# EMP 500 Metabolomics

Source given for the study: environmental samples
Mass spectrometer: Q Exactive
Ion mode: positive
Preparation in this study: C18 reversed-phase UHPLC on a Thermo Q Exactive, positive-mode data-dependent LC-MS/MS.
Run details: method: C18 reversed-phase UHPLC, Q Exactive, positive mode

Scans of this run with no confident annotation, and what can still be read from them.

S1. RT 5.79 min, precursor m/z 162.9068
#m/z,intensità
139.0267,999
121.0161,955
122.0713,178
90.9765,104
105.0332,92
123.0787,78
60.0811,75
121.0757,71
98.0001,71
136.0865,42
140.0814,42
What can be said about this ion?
No annotation.

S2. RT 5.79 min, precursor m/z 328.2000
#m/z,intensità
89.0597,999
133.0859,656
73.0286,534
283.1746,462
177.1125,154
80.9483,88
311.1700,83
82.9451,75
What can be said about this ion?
By mass alone: 133.0859 C6H13O3+, 89.0597 C4H9O2+, 73.0286 C3H5O2+. Possible markers: 133.0859 (polyethylene glycol unit), 89.0597 (polyethylene glycol unit).

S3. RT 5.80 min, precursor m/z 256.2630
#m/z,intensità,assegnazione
256.2632,999,C16H34NO+ precursor
89.0598,152,
84.0809,126,C5H10N+
69.0702,106,C5H9+
70.0654,94,C4H8N+
133.0858,87,
83.0857,79,C6H11+
239.1491,77,
55.0547,70,C4H7+
80.9478,70,
57.0703,63,C4H9+
97.1013,60,C7H13+
71.0858,39,C5H11+
238.2522,26,C16H32N+
82.9448,16,
95.0855,15,C7H11+
177.1124,15,
98.0962,11,C6H12N+
67.0545,10,C5H7+
85.1011,8,C6H13+
56.0499,8,C3H6N+
109.1012,8,C8H13+
81.0700,8,C6H9+
125.0954,7,C8H13O+
148.1334,7,
Identity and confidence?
Ion C16H34NO+, likely [M+H]+ of C16H33NO; structure open. Confidence 0.70.

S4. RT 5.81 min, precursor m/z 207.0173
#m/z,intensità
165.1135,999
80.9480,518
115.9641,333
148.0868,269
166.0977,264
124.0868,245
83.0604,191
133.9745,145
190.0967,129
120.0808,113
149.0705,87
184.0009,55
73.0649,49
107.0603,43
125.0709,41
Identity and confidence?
By mass alone: 83.0604 C4H7N2+.

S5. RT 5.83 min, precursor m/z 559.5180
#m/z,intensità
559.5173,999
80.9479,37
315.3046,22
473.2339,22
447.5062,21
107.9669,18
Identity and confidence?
The ion is C34H68N2NaO2+. This ion alone may not settle the call.

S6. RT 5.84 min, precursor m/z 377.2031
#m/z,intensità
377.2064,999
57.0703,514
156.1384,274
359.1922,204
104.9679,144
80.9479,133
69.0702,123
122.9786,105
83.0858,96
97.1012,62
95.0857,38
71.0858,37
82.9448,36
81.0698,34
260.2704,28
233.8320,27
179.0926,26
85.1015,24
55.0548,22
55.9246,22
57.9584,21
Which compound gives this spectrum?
Neutral losses: H2O to 359.1922. By mass alone: 156.1384 C9H18NO+, 97.1012 C7H13+, 95.0857 C7H11+, 83.0858 C6H11+, 81.0698 C6H9+, 71.0858 C5H11+, 69.0702 C5H9+, 57.0703 C4H9+. Tentative formulas, best first: C15H29N4O7+ (score 0.10, explains 66%).

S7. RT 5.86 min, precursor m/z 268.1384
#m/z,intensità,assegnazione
73.0286,999,C3H5O2+
89.0597,277,C4H9O2+
195.1228,237,C8H19O5+
136.0617,209,
98.9840,190,
152.0568,178,
133.0860,161,C6H13O3+
80.9479,114,
137.0457,112,
184.0246,103,
59.0607,55,
90.9766,51,
87.0441,47,C4H7O2+
Best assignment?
Ion formula probably C10H22NO7+. This spectrum alone may not be enough to confirm it. Confidence 0.76.
Structure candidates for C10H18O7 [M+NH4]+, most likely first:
  CC(O)C(=O)OCCOCCOC(=O)C(C)O, p=0.10
  3-[2-[2-(2-carboxyethoxy)ethoxy]ethoxy]propanoic acid, O=C(O)CCOCCOCCOCCC(=O)O, p=0.03
  not listed, p=0.87

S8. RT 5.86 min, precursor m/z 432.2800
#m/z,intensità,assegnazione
89.0597,999,C4H9O2+
133.0859,699,C6H13O3+
148.0755,608,
165.1026,238,
415.2532,176,C18H39O10+
177.1125,176,C8H17O4+
80.9479,132,
147.0914,111,
149.0791,111,
309.3246,97,
339.2856,47,
119.0850,46,C9H11+
Identity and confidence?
Ion formula probably C18H42NO10+. Confidence 0.65.

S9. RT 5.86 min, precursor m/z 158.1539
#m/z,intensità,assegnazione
158.1539,999,C9H20NO+ precursor
112.1120,651,C7H14N+
90.9766,631,
72.0811,493,C4H10N+
102.0914,345,C5H12NO+
86.0965,335,C5H12N+
100.0754,160,C5H10NO+
118.0863,158,
59.0609,148,
99.0555,143,
56.0501,139,C3H6N+
102.0552,136,
70.0656,117,C4H8N+
85.0400,90,
57.0705,89,C4H9+
99.0808,87,C6H11O+
69.0704,52,C5H9+
58.0657,50,C3H8N+
60.0449,48,C2H6NO+
117.9596,45,
87.0921,45,
98.0601,42,
74.0603,35,C3H8NO+
86.0601,32,C4H8NO+
99.0923,32,
116.0705,30,
116.0463,29,
113.1154,28,
What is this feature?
Ion C9H20NO+, likely [M+H]+ of C9H19NO; structure open. Confidence 0.81.

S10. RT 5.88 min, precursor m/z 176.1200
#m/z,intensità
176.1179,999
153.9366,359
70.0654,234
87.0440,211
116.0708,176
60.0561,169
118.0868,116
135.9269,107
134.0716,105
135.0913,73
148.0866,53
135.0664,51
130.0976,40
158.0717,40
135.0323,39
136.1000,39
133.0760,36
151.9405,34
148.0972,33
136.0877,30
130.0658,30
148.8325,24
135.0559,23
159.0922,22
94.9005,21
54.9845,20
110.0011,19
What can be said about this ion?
By mass alone: 159.0922 C10H11N2+, 133.0760 C8H9N2+, 130.0658 C9H8N+, 70.0654 C4H8N+. Possible markers: 70.0654 (proline immonium).

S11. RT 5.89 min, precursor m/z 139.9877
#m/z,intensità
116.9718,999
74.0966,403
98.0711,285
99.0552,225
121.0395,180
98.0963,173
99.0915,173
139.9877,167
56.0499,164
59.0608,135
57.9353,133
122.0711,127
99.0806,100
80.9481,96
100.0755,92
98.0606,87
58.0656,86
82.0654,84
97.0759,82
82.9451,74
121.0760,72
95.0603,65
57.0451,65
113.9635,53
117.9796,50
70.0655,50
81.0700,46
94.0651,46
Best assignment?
Reads as nickel adduct ion (NiC4H6N2+). Confidence 0.60.

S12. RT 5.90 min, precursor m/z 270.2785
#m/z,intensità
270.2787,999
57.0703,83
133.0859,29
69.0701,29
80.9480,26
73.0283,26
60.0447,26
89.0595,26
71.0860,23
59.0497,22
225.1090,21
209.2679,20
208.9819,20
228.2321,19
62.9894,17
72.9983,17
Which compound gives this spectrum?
Ion formula probably C17H36NO+.

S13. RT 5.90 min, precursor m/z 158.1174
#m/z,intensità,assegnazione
112.1119,999,C7H14N+
90.9766,891,
72.0810,644,C4H10N+
102.0913,632,C5H12NO+
86.0964,568,C5H12N+
158.1176,371,C8H16NO2+ precursor
56.0499,286,C3H6N+
100.0756,215,C5H10NO+
69.0702,213,C5H9+
59.0608,212,
57.0703,203,C4H9+
99.0551,196,
118.0860,155,C5H12NO2+
102.0549,148,C4H8NO2+
60.0448,146,C2H6NO+
70.0654,143,C4H8N+
116.0708,138,C5H10NO2+
99.0803,137,C6H11O+
71.0606,83,
85.0397,80,
58.0655,73,C3H8N+
98.0599,72,C5H8NO+
115.0862,67,
99.0916,62,
116.1068,58,C6H14NO+
116.0450,49,
113.0714,45,
73.0286,42,C3H5O2+
Which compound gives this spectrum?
Ion C8H16NO2+, likely [M+H]+ of C8H15NO2; structure open. Class: Carboxylic acids and derivatives. Confidence 0.87.

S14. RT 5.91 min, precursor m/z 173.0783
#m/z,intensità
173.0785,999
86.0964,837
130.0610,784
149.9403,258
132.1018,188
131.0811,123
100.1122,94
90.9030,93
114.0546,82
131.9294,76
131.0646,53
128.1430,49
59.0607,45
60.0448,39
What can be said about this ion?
By mass alone: 131.0811 C5H11N2O2+, 114.0546 C5H8NO2+.

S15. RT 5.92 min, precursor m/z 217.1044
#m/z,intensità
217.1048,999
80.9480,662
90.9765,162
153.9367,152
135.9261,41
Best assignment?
Likely inorganic or metal-containing ion. Confidence 0.80.
